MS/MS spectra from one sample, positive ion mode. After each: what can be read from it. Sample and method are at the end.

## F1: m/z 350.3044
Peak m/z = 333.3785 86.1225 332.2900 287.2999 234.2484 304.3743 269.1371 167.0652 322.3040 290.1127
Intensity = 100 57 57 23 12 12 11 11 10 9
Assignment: Ion formula probably C22H40NO2+. RT 35.2 min.

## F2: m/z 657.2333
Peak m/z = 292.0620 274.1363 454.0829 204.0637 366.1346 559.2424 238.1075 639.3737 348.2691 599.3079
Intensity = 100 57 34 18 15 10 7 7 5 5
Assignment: Ion C25H41N2O18+, likely [M+H-H2O]+ of C25H42N2O19; structure open. Likely class: Organooxygen compounds. A better scan would help confirm this. RT 38.2 min.
Structure candidates for C25H42N2O19 [M+H-H2O]+, most likely first: Adgggg, CC(=O)NC1C(O)CC(OC2C(O)C(CO)OC(OC3C(O)C(CO)OC(O)C3NC(C)=O)C2O)(C(=O)O)OC1C(O)C(O)CO 0.26 | CC(=O)NC1C(O)CC(OC2C(O)C(CO)OC(OC3C(O)C(O)OC(CO)C3O)C2NC(C)=O)(C(=O)O)OC1C(O)C(O)CO 0.06 | CC(=O)NC1C(O)CC(OC2C(O)C(CO)OC(OC3C(CO)OC(O)C(O)C3O)C2NC(C)=O)(C(=O)O)OC1C(O)C(O)CO 0.05 | 3-Sialyl-N-acetyllactosamine, CC(=O)NC1OC(CO)C(OC2OC(CO)C(O)C(OC3(C(=O)O)CC(O)C(NC(C)=O)C(C(O)C(O)CO)O3)C2O)C(O)C1O 0.04 | beta-Galp-(1->3)-[beta-Neup5Ac-(2->6)]-GalpNAc, CC(=O)NC1C(O)CC(OCC2OC(O)C(NC(C)=O)C(OC3OC(CO)C(O)C(O)C3O)C2O)(C(=O)O)OC1C(O)C(O)CO 0.04 | something else 0.55
Peak formulas, by exact mass: 238.1075 C12H16NO4+ | 454.0829 C15H20NO15+

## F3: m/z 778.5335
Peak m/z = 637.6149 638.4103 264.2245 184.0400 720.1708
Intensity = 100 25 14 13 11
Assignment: The ion is C44H77NO8P+. A better scan would help confirm this. Much of the strong signal is not assigned to this ion. RT 54.1 min.

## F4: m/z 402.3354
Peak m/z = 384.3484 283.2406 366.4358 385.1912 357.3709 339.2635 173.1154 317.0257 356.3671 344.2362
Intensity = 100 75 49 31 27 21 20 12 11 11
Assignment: Ion formula probably C26H44NO2+. Much of the strong signal is not assigned to this ion. RT 33.6 min.

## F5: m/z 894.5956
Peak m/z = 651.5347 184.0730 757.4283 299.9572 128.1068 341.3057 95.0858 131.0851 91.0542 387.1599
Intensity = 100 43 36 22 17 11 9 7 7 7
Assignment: Fragments with one fitting formula: 131.0851 C10H11+, 128.1068 C7H14NO+, 95.0858 C7H11+, 91.0542 C7H7+. Formula: undetermined. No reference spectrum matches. RT 48.6 min.

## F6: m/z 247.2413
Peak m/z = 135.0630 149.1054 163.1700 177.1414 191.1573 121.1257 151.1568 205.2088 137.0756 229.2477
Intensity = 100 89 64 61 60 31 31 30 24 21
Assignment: The ion is C18H31+. A better scan would help confirm this. Much of the strong signal is not assigned to this ion. RT 37.9 min.

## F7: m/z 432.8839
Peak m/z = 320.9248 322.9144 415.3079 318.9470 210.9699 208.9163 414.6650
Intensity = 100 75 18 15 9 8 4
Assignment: Reads as inorganic or metal-containing ion. RT 28.4 min.

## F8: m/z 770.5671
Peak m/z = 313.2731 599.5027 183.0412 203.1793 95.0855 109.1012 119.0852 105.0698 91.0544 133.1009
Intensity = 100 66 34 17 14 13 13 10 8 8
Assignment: Ion formula probably C43H81NO8P+. RT 48.2 min.
Peak formulas, by exact mass: 91.0544 C7H7+ | 95.0855 C7H11+ | 105.0698 C8H9+ | 109.1012 C8H13+ | 119.0852 C9H11+ | 133.1009 C10H13+ | 183.0412 C5H12O5P+ | 203.1793 C15H23+ | 313.2731 C19H37O3+ | 599.5027 C39H67O4+

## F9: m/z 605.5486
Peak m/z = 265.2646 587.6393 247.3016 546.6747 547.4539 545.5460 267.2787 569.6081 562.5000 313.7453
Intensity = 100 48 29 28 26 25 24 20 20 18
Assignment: The ion is C39H73O4+. A better scan would help confirm this. RT 33.3 min.

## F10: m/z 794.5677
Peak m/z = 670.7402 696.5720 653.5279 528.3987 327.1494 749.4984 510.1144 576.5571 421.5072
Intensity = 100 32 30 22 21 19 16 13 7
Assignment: Ion formula probably C45H81NO8P+. RT 47.9 min.

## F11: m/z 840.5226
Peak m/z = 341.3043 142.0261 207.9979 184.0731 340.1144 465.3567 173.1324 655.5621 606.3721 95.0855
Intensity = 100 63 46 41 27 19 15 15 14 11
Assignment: Fragments with one fitting formula: 173.1324 C13H17+, 95.0855 C7H11+. Formula: undetermined. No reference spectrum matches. RT 37.7 min.

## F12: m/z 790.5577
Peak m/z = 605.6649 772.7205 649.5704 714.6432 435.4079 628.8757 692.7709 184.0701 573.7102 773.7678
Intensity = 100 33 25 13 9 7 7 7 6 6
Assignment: Ion formula probably C42H81NO10P+. Much of the strong signal is not assigned to this ion. RT 40.2 min.

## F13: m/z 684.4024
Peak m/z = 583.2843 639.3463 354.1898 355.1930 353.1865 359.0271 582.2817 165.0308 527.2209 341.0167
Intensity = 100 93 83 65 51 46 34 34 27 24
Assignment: Mass differences fit C2H7N to 639.3463. Formula: undetermined. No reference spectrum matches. RT 26.3 min.

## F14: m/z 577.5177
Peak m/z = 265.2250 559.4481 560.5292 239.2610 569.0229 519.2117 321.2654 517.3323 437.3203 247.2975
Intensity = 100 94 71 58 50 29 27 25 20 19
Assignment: The ion is C37H69O4+. A better scan would help confirm this. RT 30.7 min.

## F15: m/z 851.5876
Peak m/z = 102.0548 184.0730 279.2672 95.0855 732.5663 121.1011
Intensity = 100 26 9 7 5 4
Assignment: Fragments with one fitting formula: 102.0548 C4H8NO2+, 95.0855 C7H11+. Formula: undetermined. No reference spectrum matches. RT 47.9 min.

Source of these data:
Species: Mus musculus
MS platform: LTQ Orbitrap Velos
Time: 2 days
Treatment: West Nile virus E218A mutant
Material: brain cortex
Extract: MPLEx chloroform/methanol, lipid phase
Method: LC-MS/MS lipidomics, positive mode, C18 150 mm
Strain: C57BL/6J
Study: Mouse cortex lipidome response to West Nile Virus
Keywords: omics, lipidomics, WNV
